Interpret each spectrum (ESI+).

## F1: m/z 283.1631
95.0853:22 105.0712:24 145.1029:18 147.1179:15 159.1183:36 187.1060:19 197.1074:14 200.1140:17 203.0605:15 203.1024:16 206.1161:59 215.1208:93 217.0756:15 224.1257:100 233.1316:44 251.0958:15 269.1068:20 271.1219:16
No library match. No confident formula. RT = 303 s

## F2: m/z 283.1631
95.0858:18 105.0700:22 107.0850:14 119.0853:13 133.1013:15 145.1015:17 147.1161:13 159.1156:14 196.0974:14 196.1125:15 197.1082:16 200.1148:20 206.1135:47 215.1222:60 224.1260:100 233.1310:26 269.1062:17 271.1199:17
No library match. No confident formula. Low-mass fragments fit 133.1013 C10H13+, 95.0858 C7H11+. RT = 306 s

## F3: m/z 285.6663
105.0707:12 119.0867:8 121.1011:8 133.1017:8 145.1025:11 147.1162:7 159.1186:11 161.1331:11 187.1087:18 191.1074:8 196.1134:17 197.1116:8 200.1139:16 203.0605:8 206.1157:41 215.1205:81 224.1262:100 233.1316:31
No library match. No confident formula. RT = 308 s

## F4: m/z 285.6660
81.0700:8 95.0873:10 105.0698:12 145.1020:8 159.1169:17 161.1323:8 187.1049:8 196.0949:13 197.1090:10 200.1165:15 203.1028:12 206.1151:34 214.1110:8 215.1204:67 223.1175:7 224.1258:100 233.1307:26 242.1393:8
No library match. No confident formula. Low-mass fragments fit 81.0700 C6H9+. RT = 315 s

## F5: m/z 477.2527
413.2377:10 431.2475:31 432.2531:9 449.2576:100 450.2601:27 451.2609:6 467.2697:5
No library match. No confident formula. Losses from the precursor: CO to 449.2576, CH2O2 to 431.2475, CH2O2 + H2O to 413.2377. RT = 338 s

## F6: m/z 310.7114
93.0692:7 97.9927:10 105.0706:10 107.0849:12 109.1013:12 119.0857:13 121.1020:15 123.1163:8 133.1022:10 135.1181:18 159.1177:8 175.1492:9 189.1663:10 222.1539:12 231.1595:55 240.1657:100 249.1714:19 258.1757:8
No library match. No confident formula. Low-mass fragments fit 109.1013 C8H13+, 105.0706 C8H9+. RT = 445 s

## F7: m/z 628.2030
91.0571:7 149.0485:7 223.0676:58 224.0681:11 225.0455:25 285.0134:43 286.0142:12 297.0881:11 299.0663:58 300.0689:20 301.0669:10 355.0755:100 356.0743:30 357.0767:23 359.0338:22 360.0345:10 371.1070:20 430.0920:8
Reads as siloxane background ion. A better scan would help confirm this. RT = 549 s

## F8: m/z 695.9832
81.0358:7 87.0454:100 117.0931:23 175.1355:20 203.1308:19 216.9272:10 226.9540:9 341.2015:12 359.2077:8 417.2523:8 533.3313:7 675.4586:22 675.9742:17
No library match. No confident formula. Losses from the precursor: HF to 675.9742. Low-mass fragments fit 87.0454 C4H7O2+. RT = 574 s

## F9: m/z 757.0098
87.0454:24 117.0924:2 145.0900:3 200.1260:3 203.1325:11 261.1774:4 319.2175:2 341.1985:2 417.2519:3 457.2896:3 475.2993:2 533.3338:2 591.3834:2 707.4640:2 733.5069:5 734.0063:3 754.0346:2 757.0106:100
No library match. No confident formula. Low-mass fragments fit 117.0924 C6H13O2+, 87.0454 C4H7O2+. RT = 595 s

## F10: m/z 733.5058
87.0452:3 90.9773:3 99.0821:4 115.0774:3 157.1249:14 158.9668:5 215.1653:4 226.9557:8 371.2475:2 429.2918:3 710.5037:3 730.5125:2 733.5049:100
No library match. No confident formula. Low-mass fragments fit 99.0821 C6H11O+, 87.0452 C4H7O2+. RT = 624 s

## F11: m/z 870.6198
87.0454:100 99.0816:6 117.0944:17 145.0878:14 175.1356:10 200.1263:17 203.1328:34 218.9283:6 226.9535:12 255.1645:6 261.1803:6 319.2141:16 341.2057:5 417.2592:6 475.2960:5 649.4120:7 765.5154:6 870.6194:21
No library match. No confident formula. Low-mass fragments fit 99.0816 C6H11O+, 87.0454 C4H7O2+. RT = 636 s

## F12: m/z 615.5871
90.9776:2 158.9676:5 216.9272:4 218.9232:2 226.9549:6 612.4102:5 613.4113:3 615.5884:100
Reads as inorganic or metal-containing ion. RT = 671 s

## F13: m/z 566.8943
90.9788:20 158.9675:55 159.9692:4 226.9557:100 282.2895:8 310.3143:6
Reads as inorganic or metal-containing ion. RT = 677 s

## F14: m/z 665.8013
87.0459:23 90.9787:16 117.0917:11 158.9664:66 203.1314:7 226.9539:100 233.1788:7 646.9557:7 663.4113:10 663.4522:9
Reads as inorganic or metal-containing ion. A better scan would help confirm this. RT = 686 s

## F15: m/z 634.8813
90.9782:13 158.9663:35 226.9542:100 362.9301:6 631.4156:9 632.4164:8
Reads as inorganic or metal-containing ion. RT = 694 s

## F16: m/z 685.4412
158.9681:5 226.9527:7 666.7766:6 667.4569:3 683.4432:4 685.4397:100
Ion formula C42H63NaO4P+; adduct and structure open. This ion alone may not settle the call. RT = 696 s

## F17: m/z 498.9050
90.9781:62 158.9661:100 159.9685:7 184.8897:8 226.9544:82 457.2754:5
Likely salt cluster ion: C7H3O10F6Na6+. RT = 699 s

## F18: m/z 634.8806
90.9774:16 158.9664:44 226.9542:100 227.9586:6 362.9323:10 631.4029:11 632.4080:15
Reads as inorganic or metal-containing ion. RT = 699 s

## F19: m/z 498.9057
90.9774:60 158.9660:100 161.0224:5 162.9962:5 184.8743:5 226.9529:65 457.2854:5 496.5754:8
Likely salt cluster ion: C7H3O10F6Na6+. RT = 701 s

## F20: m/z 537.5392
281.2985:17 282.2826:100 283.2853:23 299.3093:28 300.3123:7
Tentative composition C34H69N2O2+. A better scan would help confirm this. Some main peaks are unassigned, so the spectrum may be mixed. RT = 701 s

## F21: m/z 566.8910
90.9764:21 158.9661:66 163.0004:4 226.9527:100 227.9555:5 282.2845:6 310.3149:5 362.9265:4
Reads as inorganic or metal-containing ion. RT = 710 s

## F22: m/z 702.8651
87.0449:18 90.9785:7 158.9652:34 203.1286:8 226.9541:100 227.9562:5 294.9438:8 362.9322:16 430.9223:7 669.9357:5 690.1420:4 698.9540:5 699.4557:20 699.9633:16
Likely salt cluster ion: C7H14O21P2Na9+. A better scan would help confirm this. RT = 716 s

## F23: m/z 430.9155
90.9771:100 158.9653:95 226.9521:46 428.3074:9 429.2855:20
Reads as inorganic or metal-containing ion. RT = 724 s

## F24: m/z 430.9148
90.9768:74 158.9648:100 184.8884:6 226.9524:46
Reads as inorganic or metal-containing ion. RT = 735 s

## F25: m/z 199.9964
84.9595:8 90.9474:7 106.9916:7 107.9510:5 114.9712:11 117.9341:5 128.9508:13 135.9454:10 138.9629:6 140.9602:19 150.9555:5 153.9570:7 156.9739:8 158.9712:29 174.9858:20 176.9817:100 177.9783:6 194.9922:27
Reads as inorganic or metal-containing ion. RT = 746 s

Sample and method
Organism: Mus musculus
Mass spectrometer: maXis
Preparation in this study: C18 reversed-phase UHPLC on a Bruker maXis Impact, positive polarity LC-MS/MS.
Study design: Mouse samples analysed by C18 reversed-phase LC-MS/MS in 96-well plate format as part of a SEED project.
Method: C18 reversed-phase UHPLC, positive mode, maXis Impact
Project: SEED - select analysis files
Keywords: SEED
